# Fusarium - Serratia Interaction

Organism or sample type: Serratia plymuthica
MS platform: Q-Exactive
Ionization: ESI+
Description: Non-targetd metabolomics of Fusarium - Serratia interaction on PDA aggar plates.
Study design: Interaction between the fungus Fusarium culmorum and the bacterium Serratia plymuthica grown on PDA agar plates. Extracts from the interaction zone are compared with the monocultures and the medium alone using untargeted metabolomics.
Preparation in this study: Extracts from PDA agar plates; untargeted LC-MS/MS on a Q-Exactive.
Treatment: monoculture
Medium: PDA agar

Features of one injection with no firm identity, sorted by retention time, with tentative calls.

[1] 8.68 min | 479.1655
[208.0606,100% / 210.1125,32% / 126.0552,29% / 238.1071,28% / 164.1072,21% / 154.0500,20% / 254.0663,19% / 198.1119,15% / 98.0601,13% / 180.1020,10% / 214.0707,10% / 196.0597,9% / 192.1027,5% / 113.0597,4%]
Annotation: Small ions: 164.1072 C10H14NO+, 154.0500 C7H8NO3+, 126.0552 C6H8NO2+. Tentative formulas, best first: C22H27N2O10+ (100% of fragment height). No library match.

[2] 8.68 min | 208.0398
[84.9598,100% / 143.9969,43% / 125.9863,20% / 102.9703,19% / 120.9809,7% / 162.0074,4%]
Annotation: Likely calcium adduct ion: CaC7H10N3O2+. Confidence 0.80.

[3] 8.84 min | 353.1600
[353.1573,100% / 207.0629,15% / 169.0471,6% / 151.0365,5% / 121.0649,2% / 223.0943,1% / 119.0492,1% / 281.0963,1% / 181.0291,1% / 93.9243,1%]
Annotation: Ion formula probably C16H26NaO7+. Confidence 0.63.
Peak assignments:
119.0492 C8H7O+
121.0649 C8H9O+
151.0365 C6H8NaO3+
169.0471 C6H10NaO4+
207.0629 C9H12NaO4+
223.0943 C10H16NaO4+
353.1573 C16H26NaO7+ precursor

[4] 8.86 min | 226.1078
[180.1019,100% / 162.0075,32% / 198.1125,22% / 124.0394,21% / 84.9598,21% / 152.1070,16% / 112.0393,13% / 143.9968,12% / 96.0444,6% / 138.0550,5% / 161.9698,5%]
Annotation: Ion C11H16NO4+, likely [M+H]+ of C11H15NO4; structure open. Confidence 0.89.
Structure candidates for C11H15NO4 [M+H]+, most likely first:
CC(C)CC(C(=O)O)N(C=O)c1ccco1 (in silico) (0.15)
something else (0.85)
Peak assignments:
96.0444 C5H6NO+
112.0393 C5H6NO2+
124.0394 C6H6NO2+
138.0550 C7H8NO2+
152.1070 C9H14NO+
180.1019 C10H14NO2+
198.1125 C10H16NO3+

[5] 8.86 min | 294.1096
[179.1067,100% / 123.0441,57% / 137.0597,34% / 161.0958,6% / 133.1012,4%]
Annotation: Tentative formulas, best first: C11H21NO6P+ (100% of fragment height); C13H16N3O5+ (97% of fragment height). The first would be C11H20NO6P as [M+H]+. Under C11H21NO6P+: assigned ions: 161.0958 C11H13O+, 137.0597 C8H9O2+, 133.1012 C10H13+, 123.0441 C7H7O2+. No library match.

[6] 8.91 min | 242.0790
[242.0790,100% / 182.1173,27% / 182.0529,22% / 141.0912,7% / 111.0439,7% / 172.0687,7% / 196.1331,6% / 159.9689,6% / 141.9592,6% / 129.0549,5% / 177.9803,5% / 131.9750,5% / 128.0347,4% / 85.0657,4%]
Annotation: Ion formula C12H13NNaO3+; adduct and structure open. Another ion of the same compound would help confirm this.

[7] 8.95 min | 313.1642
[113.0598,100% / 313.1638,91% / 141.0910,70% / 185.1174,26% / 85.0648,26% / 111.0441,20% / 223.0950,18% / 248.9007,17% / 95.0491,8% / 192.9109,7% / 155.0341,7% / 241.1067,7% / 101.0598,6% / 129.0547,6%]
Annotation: Ion C16H25O6+, likely [M+H]+ of C16H24O6; structure open. Confidence 0.75.
Peak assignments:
85.0648 C5H9O+
95.0491 C6H7O+
101.0598 C5H9O2+
111.0441 C6H7O2+
113.0598 C6H9O2+
129.0547 C6H9O3+
141.0910 C8H13O2+
155.0341 C7H7O4+
185.1174 C10H17O3+
241.1067 C12H17O5+
313.1638 C16H25O6+ precursor

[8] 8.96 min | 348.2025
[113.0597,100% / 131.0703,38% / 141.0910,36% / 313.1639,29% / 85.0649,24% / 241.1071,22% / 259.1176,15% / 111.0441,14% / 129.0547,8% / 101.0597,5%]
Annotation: Ion C16H30NO7+, likely [M+NH4]+ of C16H26O7; structure open. This scan alone may not settle the call. Confidence 0.82.
Peak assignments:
85.0649 C5H9O+
101.0597 C5H9O2+
111.0441 C6H7O2+
113.0597 C6H9O2+
129.0547 C6H9O3+
131.0703 C6H11O3+
141.0910 C8H13O2+
259.1176 C12H19O6+
313.1639 C16H25O6+
